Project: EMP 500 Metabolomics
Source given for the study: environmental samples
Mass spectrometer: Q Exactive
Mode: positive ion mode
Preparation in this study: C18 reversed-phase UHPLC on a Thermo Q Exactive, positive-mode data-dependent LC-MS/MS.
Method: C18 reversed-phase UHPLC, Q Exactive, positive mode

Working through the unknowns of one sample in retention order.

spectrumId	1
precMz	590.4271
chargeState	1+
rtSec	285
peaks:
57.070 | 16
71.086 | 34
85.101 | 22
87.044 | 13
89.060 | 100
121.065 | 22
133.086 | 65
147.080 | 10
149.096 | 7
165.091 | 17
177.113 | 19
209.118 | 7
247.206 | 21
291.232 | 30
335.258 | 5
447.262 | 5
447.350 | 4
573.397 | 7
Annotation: [M+NH4]+ of C31H56O9; a weak lead is CCCCCCCCCc1ccc(OCCOCCOCCOCCOCCOCCOCCOCCO)cc1 or something close to it. Likely class: Phenol ethers.
Possible structures for C31H56O9 [M+NH4]+ (probability): CCCCCCCCCc1ccc(OCCOCCOCCOCCOCCOCCOCCOCCO)cc1 30%; CCCCCCC(C)(C)c1ccc(OCCOCCOCCOCCOCCOCCOCCOCCO)cc1 20%; not listed 50%

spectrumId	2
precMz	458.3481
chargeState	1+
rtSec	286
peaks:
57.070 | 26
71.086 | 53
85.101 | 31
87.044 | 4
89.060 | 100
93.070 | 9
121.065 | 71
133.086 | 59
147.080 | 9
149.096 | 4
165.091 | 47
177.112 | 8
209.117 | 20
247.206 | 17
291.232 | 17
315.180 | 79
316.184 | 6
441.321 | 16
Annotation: Mass differences fit NH3 to 441.321. [M+NH4]+ of C25H44O6; a weak lead is CCCCCCCCCc1ccc(OCCOCCOCCOCCOCCO)cc1 or something close to it. Likely class: Benzene and substituted derivatives.
Possible structures for C25H44O6 [M+NH4]+ (probability): CCCCCCC(C)(C)c1ccc(OCCOCCOCCOCCOCCO)cc1 28%; CCCCCCCCCc1ccc(OCCOCCOCCOCCOCCO)cc1 14%; not listed 58%

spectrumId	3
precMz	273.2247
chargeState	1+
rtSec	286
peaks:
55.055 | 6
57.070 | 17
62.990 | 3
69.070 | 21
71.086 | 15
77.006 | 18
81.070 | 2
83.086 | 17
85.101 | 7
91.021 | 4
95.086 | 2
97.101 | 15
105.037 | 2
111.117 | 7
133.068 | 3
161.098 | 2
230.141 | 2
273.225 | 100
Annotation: By mass alone: 83.086 C6H11+, 69.070 C5H9+, 57.070 C4H9+. Tentative formulas, best first: C16H33OS+, score 0.46. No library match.

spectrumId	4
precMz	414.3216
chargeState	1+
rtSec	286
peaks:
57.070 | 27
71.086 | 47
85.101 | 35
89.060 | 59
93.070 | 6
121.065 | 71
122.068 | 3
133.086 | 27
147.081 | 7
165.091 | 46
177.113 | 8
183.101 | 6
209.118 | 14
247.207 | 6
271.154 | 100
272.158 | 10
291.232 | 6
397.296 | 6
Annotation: [M+NH4]+ of C23H40O5; a weak lead is nonoxynol 4, CCCCCCCCCc1ccc(OCCOCCOCCOCCO)cc1 or something close to it.
Possible structures for C23H40O5 [M+NH4]+ (probability): CCCCCCC(C)(C)c1ccc(OCCOCCOCCOCCO)cc1 30%; nonoxynol 4, CCCCCCCCCc1ccc(OCCOCCOCCOCCO)cc1 19%; not listed 51%

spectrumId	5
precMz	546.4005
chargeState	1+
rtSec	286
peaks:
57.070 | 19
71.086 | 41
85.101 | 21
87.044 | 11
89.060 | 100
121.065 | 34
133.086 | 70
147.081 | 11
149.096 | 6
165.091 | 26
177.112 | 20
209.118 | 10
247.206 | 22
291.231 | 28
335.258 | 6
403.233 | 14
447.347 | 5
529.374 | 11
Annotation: Mass differences fit NH3 to 529.374. [M+NH4]+ of C29H52O8; a weak lead is CCCCCCCCCc1ccc(OCCOCCOCCOCCOCCOCCOCCO)cc1 or something close to it. Likely class: Benzene and substituted derivatives.
Possible structures for C29H52O8 [M+NH4]+ (probability): CCCCCCCCCc1ccc(OCCOCCOCCOCCOCCOCCOCCO)cc1 22%; CCCCCCC(C)(C)c1ccc(OCCOCCOCCOCCOCCOCCOCCO)cc1 18%; not listed 60%

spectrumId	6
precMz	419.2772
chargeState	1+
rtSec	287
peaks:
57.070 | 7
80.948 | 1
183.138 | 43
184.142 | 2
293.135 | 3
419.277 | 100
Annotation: Best ion formula, uncertain: C25H39O5+. This scan alone may not settle the call.

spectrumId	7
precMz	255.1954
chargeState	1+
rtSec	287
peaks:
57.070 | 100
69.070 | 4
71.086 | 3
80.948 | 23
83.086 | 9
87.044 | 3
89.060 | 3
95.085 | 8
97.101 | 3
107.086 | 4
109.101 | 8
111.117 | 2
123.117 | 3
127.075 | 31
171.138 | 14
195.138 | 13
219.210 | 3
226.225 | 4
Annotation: Likely formula C15H26O3 ([M+H]+, ion C15H27O3+).

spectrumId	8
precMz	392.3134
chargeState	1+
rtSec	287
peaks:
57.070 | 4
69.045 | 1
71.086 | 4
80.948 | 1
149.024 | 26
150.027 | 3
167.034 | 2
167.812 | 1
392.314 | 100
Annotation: Best ion formula, uncertain: C22H43NNaO3+. This ion alone may not settle the call.

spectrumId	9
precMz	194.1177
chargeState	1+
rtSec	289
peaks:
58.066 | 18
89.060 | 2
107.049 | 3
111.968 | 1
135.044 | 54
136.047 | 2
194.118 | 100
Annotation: Mass differences fit C3H9N to 135.044. Likely formula C11H16NO2 ([M]+, ion C11H16NO2+).
Possible structures for C11H16NO2 [M]+ (probability): (4-carboxyphenyl)methyl-trimethylazanium, C[N+](C)(C)Cc1ccc(C(=O)O)cc1 57%; (3-carboxyphenyl)methyl-trimethylazanium, C[N+](C)(C)Cc1cccc(C(=O)O)c1 6%; not listed 37%

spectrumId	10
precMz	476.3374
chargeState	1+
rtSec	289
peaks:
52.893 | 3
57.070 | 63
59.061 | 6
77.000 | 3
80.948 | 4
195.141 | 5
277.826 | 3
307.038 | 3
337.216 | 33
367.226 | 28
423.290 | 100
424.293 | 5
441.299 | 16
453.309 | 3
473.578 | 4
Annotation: Mass differences fit H2O + NH3 to 441.299. Best ion formula, uncertain: C28H46NO5+.

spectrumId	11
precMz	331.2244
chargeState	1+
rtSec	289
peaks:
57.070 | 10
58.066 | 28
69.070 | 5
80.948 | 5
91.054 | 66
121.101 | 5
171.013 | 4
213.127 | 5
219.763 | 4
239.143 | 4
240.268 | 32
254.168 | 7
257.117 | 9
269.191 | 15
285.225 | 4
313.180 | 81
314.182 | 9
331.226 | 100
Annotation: Composition C19H32NaO3+; not identified further. This ion alone may not settle the call.

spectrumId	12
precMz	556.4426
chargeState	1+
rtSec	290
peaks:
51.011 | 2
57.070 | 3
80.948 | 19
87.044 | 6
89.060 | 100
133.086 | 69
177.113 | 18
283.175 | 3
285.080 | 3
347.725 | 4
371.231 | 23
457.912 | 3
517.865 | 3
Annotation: [M+NH4]+ of C28H58O9; probably Octaethylene glycol monododecyl ether, CCCCCCCCCCCCOCCOCCOCCOCCOCCOCCOCCOCCO or a near isomer.
Possible structures for C28H58O9 [M+NH4]+ (probability): Octaethylene glycol monododecyl ether, CCCCCCCCCCCCOCCOCCOCCOCCOCCOCCOCCOCCO 74%; not listed 26%

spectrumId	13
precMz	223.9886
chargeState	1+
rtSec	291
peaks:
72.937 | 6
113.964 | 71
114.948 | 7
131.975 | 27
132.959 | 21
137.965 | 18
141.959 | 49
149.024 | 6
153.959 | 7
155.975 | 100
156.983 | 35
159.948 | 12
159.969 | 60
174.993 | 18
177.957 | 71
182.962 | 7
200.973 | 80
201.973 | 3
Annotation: Likely inorganic or metal-containing ion.

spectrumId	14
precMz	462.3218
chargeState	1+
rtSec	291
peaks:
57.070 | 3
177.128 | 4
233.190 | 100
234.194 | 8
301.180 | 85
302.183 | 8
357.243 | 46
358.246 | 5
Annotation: Best ion formula, uncertain: C27H44NO5+.

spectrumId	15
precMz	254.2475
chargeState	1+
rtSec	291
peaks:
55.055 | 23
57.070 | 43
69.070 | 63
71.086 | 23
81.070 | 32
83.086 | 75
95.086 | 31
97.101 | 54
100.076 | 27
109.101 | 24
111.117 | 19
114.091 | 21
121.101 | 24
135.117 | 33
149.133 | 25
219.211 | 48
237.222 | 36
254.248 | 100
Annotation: Mass differences fit NH3 to 237.222, H2O + NH3 to 219.211. Likely formula C16H31NO ([M+H]+, ion C16H32NO+). Likely class: Fatty Acyls.

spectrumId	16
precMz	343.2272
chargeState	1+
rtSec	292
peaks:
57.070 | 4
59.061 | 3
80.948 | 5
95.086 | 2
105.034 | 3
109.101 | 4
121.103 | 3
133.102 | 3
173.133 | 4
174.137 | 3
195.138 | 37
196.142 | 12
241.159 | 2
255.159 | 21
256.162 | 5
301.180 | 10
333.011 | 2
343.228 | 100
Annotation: Mass differences fit C3H6 to 301.180. Likely formula C22H30O3 ([M+H]+, ion C22H31O3+).

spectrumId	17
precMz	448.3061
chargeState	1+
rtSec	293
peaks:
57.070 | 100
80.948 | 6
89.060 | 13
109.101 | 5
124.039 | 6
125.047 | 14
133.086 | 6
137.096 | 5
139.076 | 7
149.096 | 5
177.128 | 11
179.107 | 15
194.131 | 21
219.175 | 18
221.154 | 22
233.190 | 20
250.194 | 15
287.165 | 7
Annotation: Best ion formula, uncertain: C26H42NO5+.
Possible structures for C26H38O5 [M+NH4]+ (probability): CC(C)(C)OCCOCCOc1cccc(OCCOc2ccc(C(C)(C)C)cc2)c1 14%; not listed 86%

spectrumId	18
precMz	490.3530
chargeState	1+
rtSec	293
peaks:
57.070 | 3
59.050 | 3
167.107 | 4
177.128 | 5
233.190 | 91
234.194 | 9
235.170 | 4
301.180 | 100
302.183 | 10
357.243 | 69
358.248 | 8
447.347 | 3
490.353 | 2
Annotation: Best ion formula, uncertain: C29H48NO5+. This scan alone may not settle the call.

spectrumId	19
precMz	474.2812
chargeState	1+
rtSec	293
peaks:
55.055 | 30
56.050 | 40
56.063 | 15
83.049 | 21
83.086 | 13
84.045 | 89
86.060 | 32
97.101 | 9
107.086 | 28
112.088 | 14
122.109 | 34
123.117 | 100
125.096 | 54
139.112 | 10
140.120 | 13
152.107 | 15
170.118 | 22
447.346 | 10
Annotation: Likely formula C22H36N2O8 ([M+NH4]+, ion C22H40N3O8+). This ion alone may not settle the call.

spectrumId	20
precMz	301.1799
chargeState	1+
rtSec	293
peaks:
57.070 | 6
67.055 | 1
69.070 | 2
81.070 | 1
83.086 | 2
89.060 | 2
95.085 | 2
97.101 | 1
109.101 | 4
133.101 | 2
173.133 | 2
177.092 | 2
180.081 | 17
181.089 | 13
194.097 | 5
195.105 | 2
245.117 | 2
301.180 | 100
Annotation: Mass differences fit C4H8 to 245.117. Composition C19H25O3+; not identified further. This scan alone may not settle the call.

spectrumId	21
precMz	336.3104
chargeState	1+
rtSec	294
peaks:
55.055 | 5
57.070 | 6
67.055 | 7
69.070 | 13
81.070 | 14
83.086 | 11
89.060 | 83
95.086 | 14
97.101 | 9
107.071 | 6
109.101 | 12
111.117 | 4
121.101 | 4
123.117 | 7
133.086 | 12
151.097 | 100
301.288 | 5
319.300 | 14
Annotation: [M+NH4]+ of C18H38O4; probably Triethylene Glycol Monododecyl Ether, CCCCCCCCCCCCOCCOCCOCCO or a near isomer. Likely class: Organooxygen compounds.
Possible structures for C18H38O4 [M+NH4]+ (probability): Triethylene Glycol Monododecyl Ether, CCCCCCCCCCCCOCCOCCOCCO 50%; not listed 50%

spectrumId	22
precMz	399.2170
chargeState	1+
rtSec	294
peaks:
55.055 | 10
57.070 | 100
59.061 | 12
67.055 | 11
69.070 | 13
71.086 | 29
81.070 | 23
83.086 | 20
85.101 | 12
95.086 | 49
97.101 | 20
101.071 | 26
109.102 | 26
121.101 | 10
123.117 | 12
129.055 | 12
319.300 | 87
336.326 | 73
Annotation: Best ion formula, uncertain: C24H31O5+.

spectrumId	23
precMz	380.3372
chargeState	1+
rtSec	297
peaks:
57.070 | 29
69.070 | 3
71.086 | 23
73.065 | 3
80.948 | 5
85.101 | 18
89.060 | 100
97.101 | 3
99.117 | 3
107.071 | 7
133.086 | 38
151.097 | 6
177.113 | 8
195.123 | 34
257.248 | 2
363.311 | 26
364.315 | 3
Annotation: Mass differences fit NH3 to 363.311. [M+NH4]+ of C20H42O5; probably 3,6,9,12-Tetraoxatetracosan-1-ol, CCCCCCCCCCCCOCCOCCOCCOCCO or a near isomer. Likely class: Organooxygen compounds.
Possible structures for C20H42O5 [M+NH4]+ (probability): 3,6,9,12-Tetraoxatetracosan-1-ol, CCCCCCCCCCCCOCCOCCOCCOCCO 80%; 2-[2-[2-[2-(5-methylundecoxy)ethoxy]ethoxy]ethoxy]ethanol, CCCCCCC(C)CCCCOCCOCCOCCOCCO 5%; not listed 15%

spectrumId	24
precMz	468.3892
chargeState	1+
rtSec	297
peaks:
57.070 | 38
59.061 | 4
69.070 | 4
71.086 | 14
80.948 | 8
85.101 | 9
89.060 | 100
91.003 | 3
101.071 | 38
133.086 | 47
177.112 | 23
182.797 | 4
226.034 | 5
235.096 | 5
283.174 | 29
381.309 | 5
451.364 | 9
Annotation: [M+NH4]+ of C24H50O7; a weak lead is Hexaethylene glycol monododecyl ether, CCCCCCCCCCCCOCCOCCOCCOCCOCCOCCO or something close to it.
Possible structures for C24H50O7 [M+NH4]+ (probability): Hexaethylene glycol monododecyl ether, CCCCCCCCCCCCOCCOCCOCCOCCOCCOCCO 54%; not listed 46%

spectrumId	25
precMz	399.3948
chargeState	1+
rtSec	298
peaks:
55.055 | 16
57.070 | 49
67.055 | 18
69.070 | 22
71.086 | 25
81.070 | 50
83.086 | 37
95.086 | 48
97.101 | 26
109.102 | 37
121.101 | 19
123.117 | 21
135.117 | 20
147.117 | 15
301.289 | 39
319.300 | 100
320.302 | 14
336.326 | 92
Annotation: Best ion formula, uncertain: C24H51N2O2+. This ion alone may not settle the call.
